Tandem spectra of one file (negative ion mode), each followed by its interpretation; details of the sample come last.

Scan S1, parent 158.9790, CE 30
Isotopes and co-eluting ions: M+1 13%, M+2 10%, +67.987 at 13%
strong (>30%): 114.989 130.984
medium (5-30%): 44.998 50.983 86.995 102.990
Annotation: Probably not a sample metabolite as such: magnesium adduct ion, MgC3H3O6-. Estimated probability 0.70. RT 313 s.

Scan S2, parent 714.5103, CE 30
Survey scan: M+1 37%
strong (>30%): 279.233 [C18H31O2-]
medium (5-30%): 114.897 166.915 255.234 [C16H31O2-]
Annotation: Likely the lipid PE 34:2 (C39H74NO8P, [M-H]-). Estimated probability 0.87. RT 313 s.

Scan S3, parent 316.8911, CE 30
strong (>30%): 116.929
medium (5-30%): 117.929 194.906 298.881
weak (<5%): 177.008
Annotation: Reads as inorganic or metal-containing ion. Estimated probability 0.80. RT 313 s.

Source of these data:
Acquired on: Thermo Orbitrap Exploris 120
Run details: method: negative ion mode; group: thermophile; strain: isolate BR2; material: sterilized milk culture; treatment: thermophilic isolate inoculated, 55 C for 48 hours; chromatography: Reversed phase; ACQUITY UPLC HSS T3 (150 x 2.1mm,1.8um)
Project: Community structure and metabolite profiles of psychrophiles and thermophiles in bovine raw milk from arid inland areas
